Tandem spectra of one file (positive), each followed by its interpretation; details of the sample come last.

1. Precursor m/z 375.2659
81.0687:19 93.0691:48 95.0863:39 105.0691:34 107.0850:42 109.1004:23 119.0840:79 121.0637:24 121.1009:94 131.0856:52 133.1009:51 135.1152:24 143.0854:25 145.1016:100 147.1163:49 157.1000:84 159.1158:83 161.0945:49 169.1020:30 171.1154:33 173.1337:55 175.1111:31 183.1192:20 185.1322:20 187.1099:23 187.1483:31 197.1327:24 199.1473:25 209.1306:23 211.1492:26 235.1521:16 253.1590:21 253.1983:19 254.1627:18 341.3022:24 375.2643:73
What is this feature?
Ranked ion formulas (unconfirmed): C27H35O+ (score 0.66, explains 71%). Under C27H35O+: fragments: 253.1590 C18H21O+, 209.1306 C16H17+, 199.1473 C15H19+, 197.1327 C15H17+, 187.1483 C14H19+, 185.1322 C14H17+, 175.1111 C12H15O+, 171.1154 C13H15+, 157.1000 C12H13+, 143.0854 C11H11+, 131.0856 C10H11+, 121.0637 C8H9O+, 109.1004 C8H13+, 107.0850 C8H11+, 105.0691 C8H9+, 93.0691 C7H9+, 81.0687 C6H9+. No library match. RT = 817 s

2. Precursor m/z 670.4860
93.0701:51[C7H9+] 95.0477:24 95.0840:35 97.1022:28 105.0692:30[C8H9+] 107.0852:32[C8H11+] 109.0996:43 119.0853:33[C9H11+] 121.0996:36 125.0949:21[C8H13O+] 131.0844:54[C10H11+] 135.1153:26 137.0938:23 143.0839:22 145.0980:48 147.0433:44[C9H7O2+] 147.1179:29 149.0937:32 153.0919:25 161.1365:25 165.1241:43 173.1309:31[C13H17+] 175.1104:35[C12H15O+] 177.1297:23 181.1215:28[C11H17O2+] 213.1649:22 221.1474:23 241.1434:88[C13H21O4+] 267.1572:25[C15H23O4+] 273.1823:22 311.2639:100 313.2744:61[C19H37O3+] 349.2325:22 465.3498:22 477.3572:88[C29H49O5+] 601.4357:25[C36H59NO6+•]
What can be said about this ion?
Ion formula probably C37H68NO9+. This scan alone may not settle the call. (p = 0.55). RT = 818 s

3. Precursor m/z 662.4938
93.0703:5[C7H9+] 95.0841:10 107.0850:9[C8H11+] 109.1024:11 119.0843:6[C9H11+] 121.1021:11 133.1040:8 137.0974:6 145.1013:11 147.0418:7 159.1156:11 161.1320:7 163.1117:7[C11H15O+] 171.1057:12 173.1229:9 187.1444:6 227.1290:17[C15H17NO+•] 229.1442:23[C12H21O4+] 257.1894:8[C18H25O+] 259.2044:8[C18H27O+] 261.2242:14 275.1995:31[C18H27O2+] 276.2011:5 279.1970:6 335.2582:100[C21H35O3+] 336.2594:7 349.2361:29[C21H33O4+] 489.3545:90[C30H49O5+] 489.4208:7 490.3519:14[C29H48NO5+] 505.3590:8 557.4138:5 569.4244:9 609.4448:18 610.4500:5 627.4712:9
Which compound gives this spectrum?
Ion formula probably C39H68NO7+. RT = 825 s

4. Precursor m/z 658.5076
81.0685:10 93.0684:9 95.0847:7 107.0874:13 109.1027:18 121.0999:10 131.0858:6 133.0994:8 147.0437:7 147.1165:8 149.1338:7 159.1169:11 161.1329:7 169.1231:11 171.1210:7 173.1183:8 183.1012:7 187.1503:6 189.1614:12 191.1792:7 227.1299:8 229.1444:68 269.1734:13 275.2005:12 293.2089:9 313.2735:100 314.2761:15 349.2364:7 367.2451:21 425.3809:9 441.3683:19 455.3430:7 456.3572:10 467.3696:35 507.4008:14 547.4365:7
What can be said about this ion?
Small ions: 131.0858 C10H11+, 95.0847 C7H11+. Formula: undetermined. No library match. RT = 825 s

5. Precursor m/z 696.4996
79.0578:23 81.0696:23[C6H9+] 95.0490:30[C6H7O+] 95.0859:55[C7H11+] 105.0738:17 109.1018:27[C8H13+] 119.0855:21[C9H11+] 121.0982:20 123.1151:17 131.0856:22[C10H11+] 133.1002:55 135.1177:31 145.0946:29 147.0443:85[C9H7O2+] 147.1154:32 148.0452:18 149.0918:21 159.1187:25 161.1299:18 165.0523:45 165.1272:50[C11H17O+] 175.1495:20 177.1300:22 181.1228:29[C11H17O2+] 229.1460:33[C15H19NO+•] 241.1386:19 267.1618:27[C18H21NO+•] 273.1824:17 291.2001:17 291.2126:19 307.1933:22[C21H25NO+•] 313.1752:18 337.2716:100[C21H37O3+] 531.4050:34[C33H55O5+] 611.4609:23 661.4683:26[C39H65O8+ loss of H2O + NH3]
Annotation?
Ion formula probably C39H70NO9+. (p = 0.65). RT = 826 s

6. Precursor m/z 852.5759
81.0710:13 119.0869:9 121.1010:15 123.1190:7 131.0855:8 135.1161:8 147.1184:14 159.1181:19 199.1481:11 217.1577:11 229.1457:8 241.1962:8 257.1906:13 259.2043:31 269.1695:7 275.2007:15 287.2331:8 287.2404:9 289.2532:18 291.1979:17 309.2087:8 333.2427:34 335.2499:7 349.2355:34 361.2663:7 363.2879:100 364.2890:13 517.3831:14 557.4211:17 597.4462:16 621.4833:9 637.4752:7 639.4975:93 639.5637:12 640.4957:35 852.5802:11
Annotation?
Small ions: 131.0855 C10H11+. Formula: undetermined. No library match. RT = 828 s

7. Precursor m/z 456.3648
79.0585:8 83.0488:13[C5H7O+] 85.0683:12 91.0549:13[C7H7+] 93.0702:38[C7H9+] 95.0478:16 95.0851:13[C7H11+] 97.0666:11 101.0585:23[C5H9O2+] 105.0715:20 107.0846:25[C8H11+] 109.0619:6 109.0998:13 111.0801:11[C7H11O+] 119.0859:32[C9H11+] 121.1000:13 131.0858:18[C10H11+] 133.1013:26 135.0796:15[C9H11O+] 135.1152:8 137.0955:20[C9H13O+] 147.1173:36 149.0941:14 149.1310:14 151.1140:5 157.0997:9[C12H13+] 159.1153:49 175.1118:11[C12H15O+] 176.1190:16[C12H16O+•] 177.1257:100 178.1311:7 193.1231:14 211.1318:34[C12H19O3+] 211.2048:10[C14H27O+] 439.3665:11 456.3595:11
Annotation?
Ion formula probably C26H50NO5+. This spectrum alone may not be enough to confirm it. (p = 0.60). RT = 829 s

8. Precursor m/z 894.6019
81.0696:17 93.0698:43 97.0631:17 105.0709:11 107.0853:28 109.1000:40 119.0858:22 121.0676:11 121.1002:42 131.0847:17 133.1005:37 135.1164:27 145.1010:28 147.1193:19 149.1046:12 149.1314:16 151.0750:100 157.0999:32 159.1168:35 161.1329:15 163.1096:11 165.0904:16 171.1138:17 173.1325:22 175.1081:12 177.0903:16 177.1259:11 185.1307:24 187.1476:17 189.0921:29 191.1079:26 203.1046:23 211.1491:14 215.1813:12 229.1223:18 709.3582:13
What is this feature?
Small ions: 173.1325 C13H17+, 157.0999 C12H13+, 149.1314 C11H17+, 131.0847 C10H11+, 119.0858 C9H11+, 109.1000 C8H13+, 107.0853 C8H11+, 93.0698 C7H9+, 81.0696 C6H9+. Formula: undetermined. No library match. RT = 831 s

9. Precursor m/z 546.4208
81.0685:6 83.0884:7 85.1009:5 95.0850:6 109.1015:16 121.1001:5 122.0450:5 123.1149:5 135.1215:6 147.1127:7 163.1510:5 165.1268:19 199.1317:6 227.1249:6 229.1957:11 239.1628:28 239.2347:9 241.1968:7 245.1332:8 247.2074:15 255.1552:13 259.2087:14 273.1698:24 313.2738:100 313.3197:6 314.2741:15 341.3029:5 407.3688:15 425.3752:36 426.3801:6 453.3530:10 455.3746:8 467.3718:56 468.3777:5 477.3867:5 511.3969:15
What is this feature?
Small ions: 109.1015 C8H13+, 95.0850 C7H11+. Formula: undetermined. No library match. RT = 834 s

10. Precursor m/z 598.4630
81.0321:8 81.0711:10 93.0704:4 95.0837:8 105.0705:7[C8H9+] 107.0851:4[C8H11+] 109.0658:5 119.0862:8 121.1009:9 123.1139:6 131.0864:14 133.0977:5 147.0420:7 147.1192:7 149.1004:5 163.1188:4 169.0986:4 173.1297:4 197.1278:5 215.1393:10 233.1531:29[C15H21O2+] 251.1632:35[C15H23O3+] 307.1897:29[C18H27O4+] 312.3275:10 313.1827:5 313.2728:100[C19H37O3+] 313.3208:6 314.2766:13 325.1991:48[C18H29O5+] 325.2436:4 326.1967:6[C17H28NO5+] 337.2757:7 505.3947:8 545.4130:17 563.4294:49[C34H59O6+ loss of H2O + NH3] 564.4294:15
What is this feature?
Ion formula probably C34H64NO7+. (p = 0.78). RT = 840 s

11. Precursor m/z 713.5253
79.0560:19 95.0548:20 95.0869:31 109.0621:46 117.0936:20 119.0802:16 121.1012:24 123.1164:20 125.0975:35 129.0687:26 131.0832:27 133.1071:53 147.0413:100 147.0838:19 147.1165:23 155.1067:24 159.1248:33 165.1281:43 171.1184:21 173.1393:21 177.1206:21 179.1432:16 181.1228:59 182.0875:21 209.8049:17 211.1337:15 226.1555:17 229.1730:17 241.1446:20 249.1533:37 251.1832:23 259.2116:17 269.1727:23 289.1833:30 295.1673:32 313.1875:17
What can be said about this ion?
Small ions: 155.1067 C9H15O2+, 129.0687 C10H9+, 123.1164 C9H15+, 119.0802 C4H11N2O2+. Formula: undetermined. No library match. RT = 841 s

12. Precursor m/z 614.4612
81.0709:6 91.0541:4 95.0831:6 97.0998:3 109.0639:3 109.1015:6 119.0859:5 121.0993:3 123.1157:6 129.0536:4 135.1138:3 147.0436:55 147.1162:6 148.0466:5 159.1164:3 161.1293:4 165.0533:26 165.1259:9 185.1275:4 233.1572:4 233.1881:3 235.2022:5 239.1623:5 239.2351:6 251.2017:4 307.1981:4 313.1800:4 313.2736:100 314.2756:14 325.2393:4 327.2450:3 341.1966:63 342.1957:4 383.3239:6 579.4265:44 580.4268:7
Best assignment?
Losses from the precursor: H2O + NH3 to 579.4265. Small ions: 123.1157 C9H15+, 119.0859 C9H11+, 109.1015 C8H13+. Formula: undetermined. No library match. RT = 841 s

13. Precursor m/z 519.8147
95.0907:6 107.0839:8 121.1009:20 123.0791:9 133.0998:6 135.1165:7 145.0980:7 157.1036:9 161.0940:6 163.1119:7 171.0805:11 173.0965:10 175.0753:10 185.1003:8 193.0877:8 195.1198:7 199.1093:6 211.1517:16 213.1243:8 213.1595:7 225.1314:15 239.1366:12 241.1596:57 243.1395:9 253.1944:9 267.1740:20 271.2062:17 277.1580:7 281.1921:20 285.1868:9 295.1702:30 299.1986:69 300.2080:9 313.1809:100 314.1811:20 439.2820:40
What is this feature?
Small ions: 163.1119 C11H15O+. Formula: undetermined. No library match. RT = 842 s

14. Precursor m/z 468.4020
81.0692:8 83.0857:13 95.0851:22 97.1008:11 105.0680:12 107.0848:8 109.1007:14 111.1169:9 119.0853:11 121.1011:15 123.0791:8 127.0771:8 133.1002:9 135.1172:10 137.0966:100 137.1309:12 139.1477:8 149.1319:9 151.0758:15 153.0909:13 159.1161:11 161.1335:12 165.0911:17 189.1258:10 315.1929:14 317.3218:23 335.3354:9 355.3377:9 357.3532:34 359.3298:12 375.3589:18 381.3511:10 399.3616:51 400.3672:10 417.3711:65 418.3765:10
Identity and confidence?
Ranked ion formulas (unconfirmed): C28H54NO4+ (score 0.70, explains 73%). Under C28H54NO4+: main product ions: 375.3589 C26H47O+, 359.3298 C25H43O+, 189.1258 C13H17O+, 165.0911 C10H13O2+, 153.0909 C9H13O2+, 151.0758 C9H11O2+, 149.1319 C11H17+, 139.1477 C10H19+, 137.0966 C9H13O+, 123.0791 C8H11O+, 119.0853 C9H11+, 111.1169 C8H15+, 109.1007 C8H13+, 107.0848 C8H11+, 97.1008 C7H13+, 95.0851 C7H11+, 83.0857 C6H11+, 81.0692 C6H9+. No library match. RT = 844 s

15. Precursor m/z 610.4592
95.0863:20 107.0872:21 109.1025:27 119.0852:43[C9H11+] 121.1009:31 131.0847:17[C10H11+] 133.0993:42 135.1164:66 143.0859:13[C11H11+] 145.1000:60 147.1162:16 157.0993:28 159.1169:35 161.1311:18 171.1148:20 173.1328:36[C13H17+] 175.1480:100[C13H19+] 183.1194:22 185.1347:19 187.1472:58[C14H19+] 189.1609:22 197.1323:28[C15H17+] 201.1638:45[C15H21+] 209.1309:29[C16H17+] 211.1493:22 219.1740:15[C15H23O+] 223.1467:24[C17H19+] 241.1936:20[C18H25+] 253.1938:14[C19H25+] 265.1926:15 267.2097:37[C20H27+] 345.2543:16 533.4156:25[C40H53+ loss of C2H7NO2] 551.4263:28[C40H55O+ loss of C2H5NO] 592.4537:14 610.4545:21[C42H60NO2+ (precursor)]
What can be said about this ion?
Ion formula probably C42H60NO2+. (p = 0.68). RT = 844 s

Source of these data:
Source given for the study: eudicotyledons
Instrument: Maxis II q-TOF
Preparation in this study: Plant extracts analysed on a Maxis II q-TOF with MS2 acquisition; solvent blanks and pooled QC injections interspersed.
Project: Various plant parts
